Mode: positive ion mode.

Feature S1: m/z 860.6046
Dominant (70-100%): 842.5956 [C46H84NO12+]; 860.6062 [C46H86NO13+ (precursor)]. Major (30-70%): 518.4929 [C34H64NO2+]. Minor (10-30%): 262.2520 [C18H32N+]; 500.4818 [C34H62NO+]; 536.5052 [C34H66NO3+]; 675.5356 [C38H75O9+]. Trace (0-10%): 240.1770; 280.2638; 389.3026; 413.2644; 414.2718; 470.3231; 488.4819; 502.5026; 540.4729; 664.4692; 680.5272; 724.5370; 775.4743; 775.4999; 798.4654; 800.4645; 800.5458; 801.4614; 802.5058; 829.4749.
Tentatively the lipid Hex2Cer 34:2;O2 (C46H85NO13, [M+H]+). Confidence 0.80. Observed at 319 s.

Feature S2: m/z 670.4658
Dominant (70-100%): 653.4388 [C40H61O7+]. Major (30-70%): 670.4657 [C40H64NO7+ (precursor)]. Minor (10-30%): 119.0860 [C9H11+]. Trace (0-10%): 385.2945; 519.3661 [C31H51O6+]; 533.3456; 635.4279.
C40H64NO7+; most likely C40H60O7 as [M+NH4]+. No structure assigned. Confidence 0.79. Observed at 320 s.
Possible structures for C40H60O7 [M+NH4]+ (probability): CCCCCCCCCCCCCCCCCC(=O)OCC(O)C1OC(c2ccc(C)cc2)OC2COC(c3ccc(C)cc3)OC21 (0.30); CCCCCCCCCCCCCCCCCC(=O)OCC(O)C1OC(c2ccc(C)c(C)c2)OC2COC(c3ccccc3)OC21 (in silico) (0.03); CCCCCCCCCCCCCCCC(=O)OCC(O)C1OC(c2ccc(CC)cc2)OC2COC(c3ccc(CC)cc3)OC21 (in silico) (0.03); something else (0.64)

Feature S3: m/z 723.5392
Dominant (70-100%): 723.5379 [C39H77N2NaO6P+ (precursor)]. Major (30-70%): 664.4663 [C36H68NNaO6P+]. Minor (10-30%): 540.4740. Trace (0-10%): 146.9820; 500.4833; 518.4932.
Tentatively the lipid SM 34:2;O2 (C39H77N2O6P, [M+Na]+). Confidence 0.55. Observed at 322 s.

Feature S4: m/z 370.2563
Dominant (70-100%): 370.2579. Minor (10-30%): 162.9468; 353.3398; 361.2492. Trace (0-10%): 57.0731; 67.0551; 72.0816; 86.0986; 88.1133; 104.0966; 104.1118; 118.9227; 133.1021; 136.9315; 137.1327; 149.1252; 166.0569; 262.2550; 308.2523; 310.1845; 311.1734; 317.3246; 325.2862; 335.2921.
By mass alone: 137.1327 C10H17+, 67.0551 C5H7+. Observed at 325 s.

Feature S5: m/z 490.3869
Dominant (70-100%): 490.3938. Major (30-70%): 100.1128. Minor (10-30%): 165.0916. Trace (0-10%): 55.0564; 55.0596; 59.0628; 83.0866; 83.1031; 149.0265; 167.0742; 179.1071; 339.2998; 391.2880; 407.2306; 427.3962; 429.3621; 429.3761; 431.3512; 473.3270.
Ranked ion formulas (unconfirmed): C30H52NO4+ 0.60. Top candidate: [M+H]+ of C30H51NO4. If C30H52NO4+: fragments: 431.3512 C28H47O3+, 165.0916 C10H13O2+, 100.1128 C6H14N+, 83.0866 C6H11+. Observed at 326 s.

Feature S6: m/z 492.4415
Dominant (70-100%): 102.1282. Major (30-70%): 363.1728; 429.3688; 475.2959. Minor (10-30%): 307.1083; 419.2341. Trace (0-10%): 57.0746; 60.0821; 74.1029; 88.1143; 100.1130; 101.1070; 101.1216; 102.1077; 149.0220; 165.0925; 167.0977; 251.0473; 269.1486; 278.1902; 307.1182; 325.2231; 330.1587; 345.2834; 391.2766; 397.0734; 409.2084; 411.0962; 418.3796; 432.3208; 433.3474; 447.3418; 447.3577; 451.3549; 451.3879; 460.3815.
By mass alone: 102.1282 C6H16N+, 101.1070 C5H13N2+, 100.1130 C6H14N+. Observed at 329 s.

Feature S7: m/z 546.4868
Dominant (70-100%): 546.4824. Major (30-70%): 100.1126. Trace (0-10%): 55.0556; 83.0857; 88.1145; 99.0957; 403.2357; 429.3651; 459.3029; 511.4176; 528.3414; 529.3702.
Ranked ion formulas (unconfirmed): C35H64NO3+ 0.75. Top candidate: [M+H]+ of C35H63NO3. If C35H64NO3+: fragment formulas: 100.1126 C6H14N+, 83.0857 C6H11+. Observed at 329 s.

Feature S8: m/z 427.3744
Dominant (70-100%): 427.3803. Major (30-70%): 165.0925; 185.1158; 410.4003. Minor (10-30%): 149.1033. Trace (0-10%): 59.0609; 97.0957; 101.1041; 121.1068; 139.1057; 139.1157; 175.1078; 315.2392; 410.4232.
The ion is C26H51O4+. This scan alone may not settle the call. Observed at 330 s.

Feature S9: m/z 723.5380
Dominant (70-100%): 723.5407 [C39H77N2NaO6P+ (precursor)]. Minor (10-30%): 540.4745; 664.4677 [C36H68NNaO6P+].
Tentatively the lipid SM 34:2;O2 (C39H77N2O6P, [M+Na]+). Confidence 0.56. Observed at 331 s.

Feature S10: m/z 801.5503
Dominant (70-100%): 219.1741 [C15H23O+]; 801.5485 [C48H73N4O6+ (precursor)]. Major (30-70%): 784.5237 [C48H70N3O6+]. Trace (0-10%): 203.1434 [C14H19O+]; 560.2776; 566.3588; 616.3371; 672.4008; 728.4622 [C44H62N3O6+]; 798.9845.
[M+NH4]+ of C48H69N3O6; best candidate, uncertain: Irganox 3114, CC(C)(C)c1cc(Cn2c(=O)n(Cc3cc(C(C)(C)C)c(O)c(C(C)(C)C)c3)c(=O)n(Cc3cc(C(C)(C)C)c(O)c(C(C)(C)C)c3)c2=O)cc(C(C)(C)C)c1O. Likely class: Benzene and substituted derivatives. Confidence 0.66. Observed at 332 s.
Possible structures for C48H69N3O6 [M+NH4]+ (probability): Irganox 3114, CC(C)(C)c1cc(Cn2c(=O)n(Cc3cc(C(C)(C)C)c(O)c(C(C)(C)C)c3)c(=O)n(Cc3cc(C(C)(C)C)c(O)c(C(C)(C)C)c3)c2=O)cc(C(C)(C)C)c1O (0.66); something else (0.34)

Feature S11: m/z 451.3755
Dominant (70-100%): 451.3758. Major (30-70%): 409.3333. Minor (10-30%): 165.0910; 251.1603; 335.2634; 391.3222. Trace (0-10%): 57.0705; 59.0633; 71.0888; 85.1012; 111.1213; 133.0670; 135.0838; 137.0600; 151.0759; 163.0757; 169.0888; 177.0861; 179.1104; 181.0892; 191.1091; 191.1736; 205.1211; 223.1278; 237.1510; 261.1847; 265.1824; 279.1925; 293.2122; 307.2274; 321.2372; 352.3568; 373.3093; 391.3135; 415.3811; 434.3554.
By mass alone: 85.1012 C6H13+, 57.0705 C4H9+. Observed at 333 s.

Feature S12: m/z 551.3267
Dominant (70-100%): 551.3255 [C34H48O4P+ (precursor)]. Major (30-70%): 439.2026 [C26H32O4P+]; 495.2644 [C30H40O4P+]. Minor (10-30%): 327.0795 [C18H16O4P+]; 383.1389 [C22H24O4P+]. Trace (0-10%): 251.0454.
[M+H]+ of C34H47O4P; best candidate, uncertain: bis(2,4-ditert-butylphenyl) phenyl phosphate, CC(C)(C)c1ccc(OP(=O)(Oc2ccccc2)Oc2ccc(C(C)(C)C)cc2C(C)(C)C)c(C(C)(C)C)c1. Likely class: Organic phosphoric acids and derivatives. Confidence 0.55. Observed at 336 s.
Possible structures for C34H47O4P [M+H]+ (probability): bis(2,4-ditert-butylphenyl) phenyl phosphate, CC(C)(C)c1ccc(OP(=O)(Oc2ccccc2)Oc2ccc(C(C)(C)C)cc2C(C)(C)C)c(C(C)(C)C)c1 (0.55); something else (0.45)

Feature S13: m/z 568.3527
Dominant (70-100%): 551.3271 [C34H48O4P+]. Major (30-70%): 439.2022 [C26H32O4P+]; 495.2651 [C30H40O4P+]. Minor (10-30%): 383.1405 [C22H24O4P+]; 568.3526 [C34H51NO4P+ (precursor)]. Trace (0-10%): 327.0771 [C18H16O4P+].
C34H51NO4P+; most likely C34H47O4P as [M+NH4]+. No structure assigned. Confidence 0.90. Observed at 336 s.
Possible structures for C34H47O4P [M+NH4]+ (probability): bis(2,4-ditert-butylphenyl) phenyl phosphate, CC(C)(C)c1ccc(OP(=O)(Oc2ccccc2)Oc2ccc(C(C)(C)C)cc2C(C)(C)C)c(C(C)(C)C)c1 (0.22); CC(C)(C)c1ccc(OP(=O)(Oc2ccc(C(C)(C)C)cc2)Oc2ccc(C(C)(C)C)cc2C(C)(C)C)cc1 (in silico) (0.12); something else (0.66)

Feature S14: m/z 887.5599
Dominant (70-100%): 627.5353 [C41H71O4+]. Major (30-70%): 887.5538 [C47H84O13P+ (precursor)]. Trace (0-10%): 184.0711; 269.2302; 341.3023; 395.3101; 616.1692; 651.5043; 651.5516; 666.4698; 727.5778; 756.5599; 781.5141; 800.5782; 802.5214; 829.5613; 869.5558.
Tentatively the lipid PI 38:4 (C47H83O13P, [M+H]+). Confidence 0.59. Observed at 353 s.

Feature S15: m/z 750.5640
Dominant (70-100%): 750.5604 [C40H81NO9P+ (precursor)]. Minor (10-30%): 184.0726 [C5H15NO4P+]; 609.4844 [C33H70O7P+]. Trace (0-10%): 542.4835; 666.4821; 725.5529.
Likely the lipid PS O-34:0 (C40H80NO9P, [M+H]+). Confidence 0.78. Observed at 357 s.

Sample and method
Species: Homo sapiens
Sample metadata: clinical group: control (non-SIDS death); material: postmortem serum; method: positive mode
Project: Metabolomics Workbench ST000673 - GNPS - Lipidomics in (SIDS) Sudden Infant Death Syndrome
